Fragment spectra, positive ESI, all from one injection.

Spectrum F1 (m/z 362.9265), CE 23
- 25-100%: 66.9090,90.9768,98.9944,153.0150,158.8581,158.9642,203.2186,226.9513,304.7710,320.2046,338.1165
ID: Reads as inorganic or metal-containing ion. The spectrum may be mixed. Elutes at 22.0 min.

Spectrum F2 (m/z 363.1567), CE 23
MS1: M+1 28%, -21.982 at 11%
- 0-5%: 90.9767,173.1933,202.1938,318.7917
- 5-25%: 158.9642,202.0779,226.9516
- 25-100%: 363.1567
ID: Best ion formula, uncertain: C21H24NaO4+. Another ion of the same compound would help confirm this. Elutes at 21.9 min.

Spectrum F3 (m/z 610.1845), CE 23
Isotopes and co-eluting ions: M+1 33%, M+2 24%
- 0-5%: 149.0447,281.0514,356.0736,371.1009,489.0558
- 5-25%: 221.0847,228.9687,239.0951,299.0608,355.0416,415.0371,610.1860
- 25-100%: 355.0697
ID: Reads as siloxane background ion. Elutes at 22.2 min.

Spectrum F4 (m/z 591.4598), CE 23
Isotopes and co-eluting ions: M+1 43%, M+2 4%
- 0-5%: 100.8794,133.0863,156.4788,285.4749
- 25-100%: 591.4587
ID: Composition C34H64NaO6+; not identified further. Another ion of the same compound would help confirm this. Elutes at 22.0 min.

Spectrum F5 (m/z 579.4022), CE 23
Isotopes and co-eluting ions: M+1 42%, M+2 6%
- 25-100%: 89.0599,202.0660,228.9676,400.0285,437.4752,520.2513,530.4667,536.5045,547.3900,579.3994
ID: Best ion formula, uncertain: C32H60KO6+. Another ion of the same compound would help confirm this. Elutes at 21.9 min.

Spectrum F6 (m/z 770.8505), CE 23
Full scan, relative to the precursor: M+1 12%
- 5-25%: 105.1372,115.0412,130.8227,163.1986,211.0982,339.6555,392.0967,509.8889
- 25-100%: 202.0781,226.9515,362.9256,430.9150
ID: Probably not a sample metabolite as such: salt cluster ion, C11H7O18F6Na10+. This scan alone may not settle the call. Elutes at 22.0 min.

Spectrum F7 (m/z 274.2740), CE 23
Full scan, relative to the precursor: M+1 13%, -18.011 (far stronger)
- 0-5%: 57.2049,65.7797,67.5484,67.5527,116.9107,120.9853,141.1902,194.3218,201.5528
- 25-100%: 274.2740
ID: Best ion formula, uncertain: C16H36NO2+. This scan alone may not settle the call. Elutes at 22.0 min.

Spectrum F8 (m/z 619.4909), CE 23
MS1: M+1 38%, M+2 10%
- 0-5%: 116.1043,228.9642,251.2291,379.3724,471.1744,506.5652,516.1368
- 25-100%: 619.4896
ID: Composition C36H68NaO6+; not identified further. Another ion of the same compound would help confirm this. Elutes at 22.0 min.

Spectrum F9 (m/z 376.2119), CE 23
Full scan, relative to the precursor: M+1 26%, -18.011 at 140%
- 5-25%: 134.9620,228.9675
- 25-100%: 202.0777 [C16H10+•],376.2118 [precursor]
ID: Tentatively Bisphenol A (2,3-dihydroxypropyl) glycidyl ether, CC(C)(c1ccc(OCC(O)CO)cc1)c1ccc(OCC2CO2)cc1 (C21H26O5, [M+NH4]+). This scan alone may not settle the call. Elutes at 22.0 min.
Possible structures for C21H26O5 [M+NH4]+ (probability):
Bisphenol A (2,3-dihydroxypropyl) glycidyl ether, CC(C)(c1ccc(OCC(O)CO)cc1)c1ccc(OCC2CO2)cc1 (0.53)
something else (0.47)

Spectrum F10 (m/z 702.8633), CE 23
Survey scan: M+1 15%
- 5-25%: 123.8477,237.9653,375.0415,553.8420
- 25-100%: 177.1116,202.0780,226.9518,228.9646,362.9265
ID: Probably not a sample metabolite as such: salt cluster ion, C10O10F15Na6+. This scan alone may not settle the call. Elutes at 21.9 min.

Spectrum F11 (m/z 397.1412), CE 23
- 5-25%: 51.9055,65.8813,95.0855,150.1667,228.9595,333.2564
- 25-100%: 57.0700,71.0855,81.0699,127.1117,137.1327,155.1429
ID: Candidate ion formulas, none certain: C19H26O7P+ 0.51. Top candidate: [M+H]+ of C19H25O7P. If C19H26O7P+: peaks explained: 155.1429 C10H19O+, 137.1327 C10H17+, 127.1117 C8H15O+, 95.0855 C7H11+, 81.0699 C6H9+, 71.0855 C5H11+, 57.0700 C4H9+. The spectrum may be mixed. Elutes at 22.1 min.

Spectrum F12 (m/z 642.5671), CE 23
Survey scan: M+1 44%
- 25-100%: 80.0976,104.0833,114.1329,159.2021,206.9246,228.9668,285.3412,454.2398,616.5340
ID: Best ion formula, uncertain: C38H76NO6+. This scan alone may not settle the call. Some main peaks are unassigned, so the spectrum may be mixed. Elutes at 22.2 min.

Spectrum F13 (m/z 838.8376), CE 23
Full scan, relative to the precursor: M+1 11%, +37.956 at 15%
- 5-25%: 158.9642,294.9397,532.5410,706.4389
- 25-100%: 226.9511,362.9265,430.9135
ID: Probably not a sample metabolite as such: salt cluster ion, C12H8O20F6Na11+. Elutes at 22.0 min.

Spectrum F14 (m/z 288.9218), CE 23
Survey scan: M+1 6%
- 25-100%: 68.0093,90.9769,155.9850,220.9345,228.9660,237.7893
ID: Reads as inorganic or metal-containing ion. Elutes at 22.0 min.

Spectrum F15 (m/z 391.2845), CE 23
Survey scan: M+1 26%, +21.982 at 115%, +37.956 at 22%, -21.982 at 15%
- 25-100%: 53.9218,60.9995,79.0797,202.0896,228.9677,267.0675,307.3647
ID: Best ion formula, uncertain: C24H39O4+. Another ion of the same compound would help confirm this. Some main peaks are unassigned, so the spectrum may be mixed. Elutes at 22.1 min.

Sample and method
Species: Homo sapiens
Instrument: Thermo Orbitrap Exploris 240
Sample: time: 72 hours post infection; strain: HFF-hTERT fibroblasts; treatment: HCMV infection (TB40/E-GFP); material: cultured fibroblast cells; chromatography: Reversed phase; Phenomenex Kinetex C18 (100 x 2.1mm,2.6um)
Data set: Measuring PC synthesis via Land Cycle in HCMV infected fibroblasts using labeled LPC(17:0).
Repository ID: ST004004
